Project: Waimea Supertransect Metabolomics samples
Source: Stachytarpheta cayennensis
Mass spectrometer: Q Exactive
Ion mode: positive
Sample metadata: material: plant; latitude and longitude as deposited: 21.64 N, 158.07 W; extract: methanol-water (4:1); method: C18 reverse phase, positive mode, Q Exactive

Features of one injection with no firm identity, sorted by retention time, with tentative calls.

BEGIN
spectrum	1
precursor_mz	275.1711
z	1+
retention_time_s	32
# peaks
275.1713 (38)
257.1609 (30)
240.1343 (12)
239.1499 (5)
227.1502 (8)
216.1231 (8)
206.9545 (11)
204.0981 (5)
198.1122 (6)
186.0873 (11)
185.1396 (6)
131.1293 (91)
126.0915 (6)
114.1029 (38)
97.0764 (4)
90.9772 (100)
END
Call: Ion formula probably C11H23N4O4+.
Assigned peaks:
275.1713: precursor
257.1609: C11H21N4O3+ (H2O lost)
240.1343: C11H18N3O3+ (H2O + NH3 lost)
239.1499: C11H19N4O2+ (2 H2O lost)
227.1502: C10H19N4O2+ (CH4O2 lost)
216.1231: C10H18NO4+ (CH5N3 lost)
204.0981: C7H14N3O4+ (C4H9N lost)
198.1122: C10H16NO3+ (CH7N3O lost)
186.0873: C7H12N3O3+ (C4H11NO lost)
185.1396: C8H17N4O+ (C3H6O3 lost)
131.1293: C5H15N4+
126.0915: C7H12NO+
114.1029: C5H12N3+
97.0764: C5H9N2+

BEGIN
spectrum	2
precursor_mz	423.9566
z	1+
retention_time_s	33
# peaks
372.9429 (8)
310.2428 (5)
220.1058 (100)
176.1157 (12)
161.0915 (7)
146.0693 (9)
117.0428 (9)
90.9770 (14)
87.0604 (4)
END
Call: Likely inorganic or metal-containing ion. This scan alone may not settle the call.

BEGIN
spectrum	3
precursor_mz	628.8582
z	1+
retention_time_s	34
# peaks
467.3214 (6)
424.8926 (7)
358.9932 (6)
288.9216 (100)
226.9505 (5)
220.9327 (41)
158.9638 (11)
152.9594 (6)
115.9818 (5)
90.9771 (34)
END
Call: Likely inorganic or metal-containing ion.

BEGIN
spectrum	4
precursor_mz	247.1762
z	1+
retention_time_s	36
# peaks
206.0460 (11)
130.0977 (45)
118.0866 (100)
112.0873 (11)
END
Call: Tentative formulas, best first: C10H23N4O3+ (score 0.63, explains 80%). Top candidate: [M+H]+ of C10H22N4O3. Assuming C10H23N4O3+: assigned ions: 130.0977 C5H12N3O+, 118.0866 C5H12NO2+, 112.0873 C5H10N3+.

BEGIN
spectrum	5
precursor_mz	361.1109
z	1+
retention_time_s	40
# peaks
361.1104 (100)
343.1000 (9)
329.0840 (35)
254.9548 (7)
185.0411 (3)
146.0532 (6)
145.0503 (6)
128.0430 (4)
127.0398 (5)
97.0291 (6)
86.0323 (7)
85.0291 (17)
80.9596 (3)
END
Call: Ion formula probably C13H22NaO10+.
Assigned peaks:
361.1104: precursor
343.1000: C13H20NaO9+ (H2O lost)
329.0840: C12H18NaO9+ (CH4O lost)
145.0503: C6H9O4+
127.0398: C6H7O3+
97.0291: C5H5O2+
85.0291: C4H5O2+

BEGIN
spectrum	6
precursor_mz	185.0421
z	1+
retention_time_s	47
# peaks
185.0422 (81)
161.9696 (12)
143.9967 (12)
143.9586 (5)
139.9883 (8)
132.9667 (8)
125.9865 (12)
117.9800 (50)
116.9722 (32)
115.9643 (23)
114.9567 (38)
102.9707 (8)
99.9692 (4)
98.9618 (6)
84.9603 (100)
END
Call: Ion formula probably C6H10NaO5+. Possibly formed in the source. Some main peaks are unassigned, so the spectrum may be mixed.

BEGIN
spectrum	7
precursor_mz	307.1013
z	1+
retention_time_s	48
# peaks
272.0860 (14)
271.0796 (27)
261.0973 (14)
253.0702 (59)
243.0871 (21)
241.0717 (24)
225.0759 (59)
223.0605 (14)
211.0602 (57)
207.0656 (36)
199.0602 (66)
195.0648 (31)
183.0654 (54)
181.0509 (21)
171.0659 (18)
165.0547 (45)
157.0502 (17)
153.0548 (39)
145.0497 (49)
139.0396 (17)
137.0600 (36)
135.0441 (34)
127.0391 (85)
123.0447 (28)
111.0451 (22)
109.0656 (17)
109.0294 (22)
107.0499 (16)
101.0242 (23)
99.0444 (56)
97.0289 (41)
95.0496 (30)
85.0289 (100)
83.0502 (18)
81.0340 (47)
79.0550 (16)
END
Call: Tentative formulas, best first: C12H19O9+ (score 0.75, explains 87%). Assuming C12H19O9+: fragments: 261.0973 C11H17O7+, 243.0871 C11H15O6+, 241.0717 C11H13O6+, 225.0759 C11H13O5+, 223.0605 C11H11O5+, 211.0602 C10H11O5+, 207.0656 C11H11O4+, 199.0602 C9H11O5+, 195.0648 C10H11O4+, 183.0654 C9H11O4+, 181.0509 C9H9O4+, 171.0659 C8H11O4+, 165.0547 C9H9O3+, 157.0502 C7H9O4+, 153.0548 C8H9O3+, 145.0497 C6H9O4+, 139.0396 C7H7O3+, 137.0600 C8H9O2+, 135.0441 C8H7O2+, 127.0391 C6H7O3+, 123.0447 C7H7O2+, 111.0451 C6H7O2+, 109.0656 C7H9O+, 109.0294 C6H5O2+, 107.0499 C7H7O+, 101.0242 C4H5O3+, 99.0444 C5H7O2+, 97.0289 C5H5O2+, 95.0496 C6H7O+, 85.0289 C4H5O2+, 83.0502 C5H7O+, 81.0340 C5H5O+, 79.0550 C6H7+. Precursor loses CH2O2 to 261.0973, 3 H2O to 253.0702, C6H10O5 to 145.0497, C6H12O6 to 127.0391.

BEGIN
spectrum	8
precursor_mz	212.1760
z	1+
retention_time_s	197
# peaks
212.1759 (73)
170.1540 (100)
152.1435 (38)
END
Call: C11H22N3O+; most likely C11H21N3O as [M+H]+. No structure assigned.
Assigned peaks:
212.1759: precursor
170.1540: C10H20NO+ (CH2N2 lost)
152.1435: C10H18N+ (CH4N2O lost)

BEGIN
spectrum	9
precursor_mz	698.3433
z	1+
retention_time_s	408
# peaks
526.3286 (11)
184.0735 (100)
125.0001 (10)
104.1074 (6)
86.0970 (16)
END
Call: Not annotated.
